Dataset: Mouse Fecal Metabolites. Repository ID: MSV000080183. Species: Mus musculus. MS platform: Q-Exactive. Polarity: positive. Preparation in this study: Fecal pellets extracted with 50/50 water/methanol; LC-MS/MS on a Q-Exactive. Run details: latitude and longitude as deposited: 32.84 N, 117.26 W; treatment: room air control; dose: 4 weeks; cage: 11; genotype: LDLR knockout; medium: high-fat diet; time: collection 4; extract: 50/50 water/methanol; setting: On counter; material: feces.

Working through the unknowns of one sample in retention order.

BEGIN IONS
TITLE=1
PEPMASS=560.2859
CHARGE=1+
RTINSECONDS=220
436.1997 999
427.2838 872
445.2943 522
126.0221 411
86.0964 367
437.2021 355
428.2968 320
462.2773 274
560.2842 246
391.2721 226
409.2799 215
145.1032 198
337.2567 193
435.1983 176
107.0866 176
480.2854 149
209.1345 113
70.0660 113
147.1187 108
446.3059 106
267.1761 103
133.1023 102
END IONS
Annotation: Ion C27H46NO9S+, likely [M+H]+ of C27H45NO9S; structure open. A better scan would help confirm this. Estimated probability 0.77.
Assigned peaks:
560.2842 = C27H46NO9S+ precursor
436.1997 = C19H34NO8S+ (loss of C8H12O)
391.2721 = C23H37NO4+•
209.1345 = C13H21S+
133.1023 = C10H13+
126.0221 = C2H8NO3S+
107.0866 = C8H11+
86.0964 = C5H12N+
70.0660 = C4H8N+

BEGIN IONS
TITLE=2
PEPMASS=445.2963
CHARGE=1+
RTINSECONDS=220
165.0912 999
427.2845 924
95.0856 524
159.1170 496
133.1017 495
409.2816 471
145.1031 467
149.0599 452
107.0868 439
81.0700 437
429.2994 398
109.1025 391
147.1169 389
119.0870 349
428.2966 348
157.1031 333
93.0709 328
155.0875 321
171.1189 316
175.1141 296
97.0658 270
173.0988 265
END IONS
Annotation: Losses from the precursor: H2O to 427.2845. Small ions: 159.1170 C12H15+, 147.1169 C11H15+, 133.1017 C10H13+, 97.0658 C6H9O+, 95.0856 C7H11+, 93.0709 C7H9+, 81.0700 C6H9+.

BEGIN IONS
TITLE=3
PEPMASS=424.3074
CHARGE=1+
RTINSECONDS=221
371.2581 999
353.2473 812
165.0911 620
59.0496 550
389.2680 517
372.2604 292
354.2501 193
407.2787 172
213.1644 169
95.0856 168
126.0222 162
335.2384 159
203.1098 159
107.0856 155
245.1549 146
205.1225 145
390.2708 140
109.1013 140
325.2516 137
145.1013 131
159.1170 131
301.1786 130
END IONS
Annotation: [M+NH4]+ of C24H38O5; probably 3-alpha-7-beta-12-keto, CC(CCC(=O)O)C1CCC2C3C(O)CC4CC(O)CCC4(C)C3CC(=O)C12C or a near isomer. Likely class: Steroids and steroid derivatives. Estimated probability 0.79.
Assigned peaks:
407.2787 = C24H39O5+ (loss of NH3)
389.2680 = C24H37O4+ (loss of H2O + NH3)
371.2581 = C24H35O3+ (loss of 2 H2O + NH3)
353.2473 = C24H33O2+ (loss of H9NO3)
335.2384 = C24H31O+ (loss of H11NO4)
325.2516 = C23H33O+ (loss of CH9NO4)
213.1644 = C16H21+
205.1225 = C13H17O2+
165.0911 = C10H13O2+
159.1170 = C12H15+
145.1013 = C11H13+
109.1013 = C8H13+
107.0856 = C8H11+
95.0856 = C7H11+
59.0496 = C3H7O+
Structure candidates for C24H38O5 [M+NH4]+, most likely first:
40% 3-alpha-7-beta-12-keto, CC(CCC(=O)O)C1CCC2C3C(O)CC4CC(O)CCC4(C)C3CC(=O)C12C
10% 3alpha,12beta-Dihydroxy-11-oxo-5beta-cholan-24-oic Acid, CC(CCC(=O)O)C1CCC2C3CCC4CC(O)CCC4(C)C3C(=O)C(O)C12C
4% CC(CCC(=O)O)C1CCC2C3OC(=O)CC4CC(O)CCC4(C)C3CCC12C
46% something else

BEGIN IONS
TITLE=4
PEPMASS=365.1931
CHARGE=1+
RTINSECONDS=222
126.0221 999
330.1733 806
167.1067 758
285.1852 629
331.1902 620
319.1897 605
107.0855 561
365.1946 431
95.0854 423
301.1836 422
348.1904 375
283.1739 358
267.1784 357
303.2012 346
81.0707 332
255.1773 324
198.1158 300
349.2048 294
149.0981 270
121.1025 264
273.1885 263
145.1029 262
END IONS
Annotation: Best ion formula, uncertain: C20H29O6+.

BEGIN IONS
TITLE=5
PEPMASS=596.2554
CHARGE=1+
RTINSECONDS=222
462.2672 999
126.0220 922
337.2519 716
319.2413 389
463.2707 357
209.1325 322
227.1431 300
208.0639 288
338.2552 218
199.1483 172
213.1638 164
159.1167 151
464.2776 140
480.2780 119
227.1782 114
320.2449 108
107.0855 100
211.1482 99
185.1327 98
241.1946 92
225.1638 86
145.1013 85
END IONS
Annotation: Tentatively 3-Sulfocholyltaurine, CC(CCC(=O)NCCS(=O)(=O)O)C1CCC2C3C(O)CC4CC(OS(=O)(=O)O)CCC4(C)C3CC(O)C12C or a related isomer (C26H45NO10S2, [M+H]+). Estimated probability 0.52.
Assigned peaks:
462.2672 = C22H40NO9+ (loss of C4H6OS2)
337.2519 = C24H33O+
319.2413 = C24H31+
241.1946 = C18H25+
227.1782 = C17H23+
227.1431 = C16H19O+
225.1638 = C17H21+
213.1638 = C16H21+
211.1482 = C16H19+
209.1325 = C16H17+
208.0639 = C7H14NO4S+
199.1483 = C15H19+
185.1327 = C14H17+
159.1167 = C12H15+
145.1013 = C11H13+
126.0220 = C2H8NO3S+
107.0855 = C8H11+
Structure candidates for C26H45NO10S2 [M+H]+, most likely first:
40% 3-Sulfocholyltaurine, CC(CCC(=O)NCCS(=O)(=O)O)C1CCC2C3C(O)CC4CC(OS(=O)(=O)O)CCC4(C)C3CC(O)C12C
13% CC(CCC(=O)NCCS(=O)(=O)O)C1CCC2C3C(OS(=O)(=O)O)CC4CC(O)CCC4(C)C3CC(O)C12C
6% CC(CCC(=O)NCCS(=O)(=O)O)C1CCC2C3C(OS(=O)(=O)O)C(O)C4CC(O)CCC4(C)C3CCC12C
41% something else

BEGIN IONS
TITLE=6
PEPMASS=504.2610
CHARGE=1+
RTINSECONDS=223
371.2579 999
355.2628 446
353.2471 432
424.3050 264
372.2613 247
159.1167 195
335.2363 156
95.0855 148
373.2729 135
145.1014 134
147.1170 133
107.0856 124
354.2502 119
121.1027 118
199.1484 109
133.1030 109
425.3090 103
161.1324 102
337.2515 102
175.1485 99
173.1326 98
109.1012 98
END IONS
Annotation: Composition C24H42NO8S+; not identified further. A better scan would help confirm this.

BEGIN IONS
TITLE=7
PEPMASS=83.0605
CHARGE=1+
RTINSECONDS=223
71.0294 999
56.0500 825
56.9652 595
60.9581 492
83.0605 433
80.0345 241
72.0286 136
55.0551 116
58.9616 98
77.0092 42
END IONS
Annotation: Composition C4H7N2+; not identified further. A better scan would help confirm this. Some main peaks are unassigned, so the spectrum may be mixed.

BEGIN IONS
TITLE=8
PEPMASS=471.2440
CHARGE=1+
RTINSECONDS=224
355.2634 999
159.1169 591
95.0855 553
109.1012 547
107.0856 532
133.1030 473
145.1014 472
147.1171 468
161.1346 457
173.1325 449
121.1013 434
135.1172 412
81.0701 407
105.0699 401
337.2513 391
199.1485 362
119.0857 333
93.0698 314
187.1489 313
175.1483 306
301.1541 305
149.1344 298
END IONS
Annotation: Small ions: 173.1325 C13H17+, 159.1169 C12H15+, 147.1171 C11H15+, 145.1014 C11H13+, 135.1172 C10H15+, 121.1013 C9H13+, 119.0857 C9H11+, 109.1012 C8H13+, 107.0856 C8H11+, 105.0699 C8H9+, 95.0855 C7H11+, 93.0698 C7H9+, 81.0701 C6H9+.

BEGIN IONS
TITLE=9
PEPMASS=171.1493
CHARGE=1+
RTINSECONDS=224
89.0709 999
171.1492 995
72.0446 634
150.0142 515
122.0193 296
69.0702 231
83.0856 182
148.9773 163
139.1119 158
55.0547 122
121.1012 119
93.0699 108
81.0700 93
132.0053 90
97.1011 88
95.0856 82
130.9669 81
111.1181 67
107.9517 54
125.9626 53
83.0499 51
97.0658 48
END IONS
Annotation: Tentatively 3-Cyclohexyl-1,1-dimethylurea, CN(C)C(=O)NC1CCCCC1 (C9H18N2O, [M+H]+). Estimated probability 0.61.
Assigned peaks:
171.1492 = C9H19N2O+ precursor
97.1011 = C7H13+ (loss of C2H6N2O)
97.0658 = C6H9O+ (loss of C3H10N2)
95.0856 = C7H11+ (loss of C2H8N2O)
93.0699 = C7H9+ (loss of C2H10N2O)
89.0709 = C3H9N2O+ (loss of C6H10)
83.0856 = C6H11+ (loss of C3H8N2O)
83.0499 = C5H7O+ (loss of C4H12N2)
81.0700 = C6H9+ (loss of C3H10N2O)
72.0446 = C3H6NO+ (loss of C6H13N)
69.0702 = C5H9+ (loss of C4H10N2O)
55.0547 = C4H7+ (loss of C5H12N2O)
Structure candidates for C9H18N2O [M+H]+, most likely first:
61% 3-Cyclohexyl-1,1-dimethylurea, CN(C)C(=O)NC1CCCCC1
39% something else

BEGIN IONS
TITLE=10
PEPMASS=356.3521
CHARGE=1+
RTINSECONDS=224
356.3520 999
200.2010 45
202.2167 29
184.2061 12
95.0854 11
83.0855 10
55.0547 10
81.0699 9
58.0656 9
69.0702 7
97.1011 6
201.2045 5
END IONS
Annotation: Best ion formula, uncertain: C22H46NO2+. Estimated probability 0.71.
Assigned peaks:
356.3520 = C22H46NO2+ precursor
202.2167 = C12H28NO+ (loss of C10H18O)
200.2010 = C12H26NO+ (loss of C10H20O)
184.2061 = C12H26N+ (loss of C10H20O2)
97.1011 = C7H13+
95.0854 = C7H11+
83.0855 = C6H11+
81.0699 = C6H9+
69.0702 = C5H9+
58.0656 = C3H8N+
55.0547 = C4H7+

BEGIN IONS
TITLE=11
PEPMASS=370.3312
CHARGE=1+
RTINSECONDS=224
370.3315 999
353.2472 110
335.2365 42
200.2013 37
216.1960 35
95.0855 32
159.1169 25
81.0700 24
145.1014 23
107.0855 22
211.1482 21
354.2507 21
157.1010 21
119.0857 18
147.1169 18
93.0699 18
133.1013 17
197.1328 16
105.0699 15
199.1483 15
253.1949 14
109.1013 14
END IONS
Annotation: Small ions: 159.1169 C12H15+, 157.1010 C12H13+, 147.1169 C11H15+, 145.1014 C11H13+, 133.1013 C10H13+, 119.0857 C9H11+, 109.1013 C8H13+, 107.0855 C8H11+, 105.0699 C8H9+, 95.0855 C7H11+, 93.0699 C7H9+, 81.0700 C6H9+.

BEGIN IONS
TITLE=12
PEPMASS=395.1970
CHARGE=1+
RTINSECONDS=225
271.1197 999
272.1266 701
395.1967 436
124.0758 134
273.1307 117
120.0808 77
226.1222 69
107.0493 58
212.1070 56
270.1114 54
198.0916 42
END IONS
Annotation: Best ion formula, uncertain: C23H27N2O4+. Estimated probability 0.81.
Assigned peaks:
395.1967 = C23H27N2O4+ precursor
272.1266 = C16H18NO3+ (loss of C7H9NO)
271.1197 = C16H17NO3+•
270.1114 = C16H16NO3+ (loss of C7H11NO)
226.1222 = C15H16NO+ (loss of C8H11NO3)
212.1070 = C14H14NO+ (loss of C9H13NO3)
198.0916 = C13H12NO+ (loss of C10H15NO3)
124.0758 = C7H10NO+
120.0808 = C8H10N+
107.0493 = C7H7O+

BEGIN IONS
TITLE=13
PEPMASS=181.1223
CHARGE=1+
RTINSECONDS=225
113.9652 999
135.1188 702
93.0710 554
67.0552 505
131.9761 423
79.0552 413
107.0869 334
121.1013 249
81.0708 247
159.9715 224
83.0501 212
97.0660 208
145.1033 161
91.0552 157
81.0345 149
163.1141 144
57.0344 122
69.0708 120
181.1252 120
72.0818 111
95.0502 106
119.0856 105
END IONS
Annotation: Composition C11H17O2+; not identified further.

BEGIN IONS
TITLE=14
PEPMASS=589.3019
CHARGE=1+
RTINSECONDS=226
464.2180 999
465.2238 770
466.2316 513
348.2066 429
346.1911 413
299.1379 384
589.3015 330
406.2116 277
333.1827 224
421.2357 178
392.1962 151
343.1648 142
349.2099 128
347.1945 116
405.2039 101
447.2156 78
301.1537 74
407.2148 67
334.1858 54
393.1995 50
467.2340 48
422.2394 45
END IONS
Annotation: Ion C33H41N4O6+, likely [M+H]+ of C33H40N4O6; structure open. Likely class: Tetrapyrroles and derivatives. Estimated probability 0.86.
Assigned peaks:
589.3015 = C33H41N4O6+ precursor
466.2316 = C26H32N3O5+ (loss of C7H9NO)
465.2238 = C26H31N3O5+•
464.2180 = C26H30N3O5+ (loss of C7H11NO)
447.2156 = C28H31O5+ (loss of C5H10N4O)
406.2116 = C24H28N3O3+ (loss of C9H13NO3)
392.1962 = C23H26N3O3+ (loss of C10H15NO3)
348.2066 = C22H26N3O+
346.1911 = C22H24N3O+
343.1648 = C19H23N2O4+
301.1537 = C17H21N2O3+
299.1379 = C17H19N2O3+
Structure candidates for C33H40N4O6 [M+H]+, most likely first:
13% CC=C1C(=CC2=NC(=Cc3[nH]c(CC4NC(=O)C(CC)=C4C)c(C)c3CCC(=O)O)C(CCC(=O)O)=C2C)NC(=O)C1C (in silico)
87% something else

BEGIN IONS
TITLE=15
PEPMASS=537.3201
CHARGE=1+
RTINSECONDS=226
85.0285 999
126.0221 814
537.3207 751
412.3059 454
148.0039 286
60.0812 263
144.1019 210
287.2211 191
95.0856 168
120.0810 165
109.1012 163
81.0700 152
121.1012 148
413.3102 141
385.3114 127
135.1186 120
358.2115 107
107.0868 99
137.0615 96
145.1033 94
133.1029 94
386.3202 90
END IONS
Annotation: Ion C25H49N2O8S+, likely [M+H]+ of C25H48N2O8S; structure open. Estimated probability 0.73.
Assigned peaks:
537.3207 = C25H49N2O8S+ precursor
412.3059 = C23H42NO5+ (loss of C2H7NO3S)
385.3114 = C23H45O2S+ (loss of C2H4N2O6)
287.2211 = C16H31O4+
144.1019 = C7H14NO2+
126.0221 = C2H8NO3S+
121.1012 = C9H13+
120.0810 = C8H10N+
109.1012 = C8H13+
95.0856 = C7H11+
85.0285 = C4H5O2+
81.0700 = C6H9+
60.0812 = C3H10N+
Structure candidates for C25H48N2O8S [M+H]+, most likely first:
22% C[N+](C)(C)CC(CC(=O)[O-])OC(=O)CCCCCCCCCCCCCCC(=O)NCCS(=O)(=O)O (in silico)
78% something else
